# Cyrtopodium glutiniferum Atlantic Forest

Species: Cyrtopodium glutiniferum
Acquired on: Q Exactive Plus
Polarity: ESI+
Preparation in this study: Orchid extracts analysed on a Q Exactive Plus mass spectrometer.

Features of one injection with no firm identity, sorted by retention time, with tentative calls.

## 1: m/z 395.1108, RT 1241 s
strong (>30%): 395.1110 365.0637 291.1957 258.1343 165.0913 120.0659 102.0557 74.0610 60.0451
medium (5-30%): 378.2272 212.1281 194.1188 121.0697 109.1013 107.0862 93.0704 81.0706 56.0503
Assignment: Ion formula C20H20NaO7+; adduct and structure open. A better scan would help confirm this. Some main peaks are unassigned, so the spectrum may be mixed.

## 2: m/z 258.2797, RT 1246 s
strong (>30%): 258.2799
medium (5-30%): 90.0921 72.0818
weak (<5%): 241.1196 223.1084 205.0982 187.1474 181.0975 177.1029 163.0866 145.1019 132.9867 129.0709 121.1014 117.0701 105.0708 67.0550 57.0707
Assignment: Ion formula C16H36NO+; adduct and structure open.

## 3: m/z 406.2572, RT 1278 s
strong (>30%): 406.2578 [precursor]
medium (5-30%): 335.2216 [C18H32NaO4+] 317.2098 [C18H30NaO3+]
weak (<5%): 387.7814 336.2247 318.8604 316.2254 [C18H31NNaO2+] 292.9509 164.9215 162.0639 121.0758 109.1027 [C8H13+] 81.0705 [C6H9+] 79.0551 [C6H7+] 69.0849
Assignment: Ion C21H37NNaO5+, likely [M+Na]+ of C21H37NO5; structure open. A better scan would help confirm this.

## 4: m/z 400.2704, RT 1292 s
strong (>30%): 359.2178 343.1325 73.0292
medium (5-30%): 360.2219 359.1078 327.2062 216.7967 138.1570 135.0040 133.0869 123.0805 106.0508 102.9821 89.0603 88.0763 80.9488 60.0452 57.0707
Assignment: Tentative composition C21H38NO6+. Some main peaks are unassigned, so the spectrum may be mixed.

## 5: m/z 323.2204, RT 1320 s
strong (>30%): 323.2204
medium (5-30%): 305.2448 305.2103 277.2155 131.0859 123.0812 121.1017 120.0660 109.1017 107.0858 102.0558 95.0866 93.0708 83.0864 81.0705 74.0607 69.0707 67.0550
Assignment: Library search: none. No formula scored well. Neutral losses: H2O to 305.2103, CH2O2 to 277.2155. By mass alone: 131.0859 C10H11+, 123.0812 C8H11O+, 121.1017 C9H13+, 120.0660 C4H10NO3+, 109.1017 C8H13+, 107.0858 C8H11+, 102.0558 C4H8NO2+, 93.0708 C7H9+, 83.0864 C6H11+, 81.0705 C6H9+, 74.0607 C3H8NO+, 69.0707 C5H9+, 67.0550 C5H7+.

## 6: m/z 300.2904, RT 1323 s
strong (>30%): 300.2913 [precursor] 282.2801 [C18H36NO+] 100.0764 [C5H10NO+]
medium (5-30%): 283.2834 240.2323 86.0608 [C4H8NO+] 57.0709 [C4H9+]
weak (<5%): 283.1749 164.9209 118.0867 101.0797 89.0606 71.0864 70.0661 58.0661 [C3H8N+]
Assignment: Tentatively the lipid SPB 18:1;O2 (C18H37NO2, [M+H]+).

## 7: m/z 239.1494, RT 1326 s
strong (>30%): 133.0865 [C6H13O3+] 89.0605 [C4H9O2+]
medium (5-30%): 221.0921 203.0830 198.1852 161.0712 123.0807 [C8H11O+] 109.1017 [C8H13+] 107.0859 [C8H11+] 95.0861 [C7H11+] 86.0607 83.0863 [C6H11+] 81.0710 [C6H9+] 81.0342 [C5H5O+] 69.0706 [C5H9+] 67.0549 [C5H7+]
weak (<5%): 222.0769 203.1800
Assignment: Ion C10H23O6+, likely [M+H]+ of C10H22O6; structure open.
Possible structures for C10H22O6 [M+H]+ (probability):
  pentaethylene glycol, OCCOCCOCCOCCOCCO (43%)
  4-[2-[2-(2-hydroxyethoxy)ethoxy]ethoxy]butane-1,3-diol, OCCOCCOCCOCC(O)CCO (4%)
  not listed (53%)

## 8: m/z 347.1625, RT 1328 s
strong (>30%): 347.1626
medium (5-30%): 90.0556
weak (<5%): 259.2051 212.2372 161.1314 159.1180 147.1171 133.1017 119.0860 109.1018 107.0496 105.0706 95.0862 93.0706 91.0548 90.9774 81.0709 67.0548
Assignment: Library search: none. No formula scored well. By mass alone: 159.1180 C12H15+, 147.1171 C11H15+, 133.1017 C10H13+, 119.0860 C9H11+, 109.1018 C8H13+, 107.0496 C7H7O+, 105.0706 C8H9+, 95.0862 C7H11+, 93.0706 C7H9+, 91.0548 C7H7+, 90.0556 C3H8NO2+, 67.0548 C5H7+.

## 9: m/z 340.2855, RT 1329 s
strong (>30%): 322.2783 95.0862 [C7H11+] 90.0558 [C3H8NO2+] 81.0703 [C6H9+] 62.0610 [C2H8NO+]
medium (5-30%): 209.1654 114.0920 [C6H12NO+] 109.1019 [C8H13+] 99.0811 [C6H11O+] 96.0815 [C6H10N+] 91.0549 [C7H7+] 83.0862 [C6H11+] 71.0864 [C5H11+] 69.0707 [C5H9+] 67.0552 [C5H7+] 63.0641 60.0817 [C3H10N+] 57.0709 [C4H9+]
Assignment: Ion C20H38NO3+, likely [M+H]+ of C20H37NO3; structure open. Class: Organonitrogen compounds.

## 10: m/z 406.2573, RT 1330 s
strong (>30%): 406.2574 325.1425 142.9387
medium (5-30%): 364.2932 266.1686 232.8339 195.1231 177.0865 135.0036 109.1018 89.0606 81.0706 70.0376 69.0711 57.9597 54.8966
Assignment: Ion formula C21H37NNaO5+; adduct and structure open. Another ion of the same compound would help confirm this. Some main peaks are unassigned, so the spectrum may be mixed.

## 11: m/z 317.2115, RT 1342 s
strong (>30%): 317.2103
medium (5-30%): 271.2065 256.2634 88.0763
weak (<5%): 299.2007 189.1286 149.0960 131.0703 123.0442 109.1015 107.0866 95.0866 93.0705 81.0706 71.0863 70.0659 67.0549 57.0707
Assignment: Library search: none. No formula scored well. Neutral losses: CH2O2 to 271.2065. By mass alone: 123.0442 C7H7O2+, 109.1015 C8H13+, 107.0866 C8H11+, 93.0705 C7H9+, 88.0763 C4H10NO+, 81.0706 C6H9+, 71.0863 C5H11+, 70.0659 C4H8N+, 67.0549 C5H7+, 57.0707 C4H9+.

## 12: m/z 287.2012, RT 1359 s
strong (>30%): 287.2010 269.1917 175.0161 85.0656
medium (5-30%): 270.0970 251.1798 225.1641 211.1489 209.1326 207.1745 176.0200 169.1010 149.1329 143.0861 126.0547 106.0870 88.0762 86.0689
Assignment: Tentative composition C19H27O2+.

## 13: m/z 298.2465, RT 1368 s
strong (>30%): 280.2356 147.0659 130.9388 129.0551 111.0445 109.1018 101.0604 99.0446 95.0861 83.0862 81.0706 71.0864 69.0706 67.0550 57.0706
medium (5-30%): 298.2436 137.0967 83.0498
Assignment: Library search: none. No formula scored well. By mass alone: 95.0861 C7H11+, 83.0862 C6H11+, 83.0498 C5H7O+, 81.0706 C6H9+, 71.0864 C5H11+, 69.0706 C5H9+, 67.0550 C5H7+, 57.0706 C4H9+.

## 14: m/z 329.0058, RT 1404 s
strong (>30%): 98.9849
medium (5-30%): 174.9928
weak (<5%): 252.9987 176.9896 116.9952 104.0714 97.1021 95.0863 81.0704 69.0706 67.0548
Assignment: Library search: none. Candidate ion formulas, none certain: C8H11Cl2N4O6+ (84% of fragment height).

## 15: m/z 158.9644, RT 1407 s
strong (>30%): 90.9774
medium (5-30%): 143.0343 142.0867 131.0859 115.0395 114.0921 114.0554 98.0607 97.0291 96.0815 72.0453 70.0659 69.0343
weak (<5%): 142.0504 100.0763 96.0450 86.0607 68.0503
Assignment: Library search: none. No formula scored well.
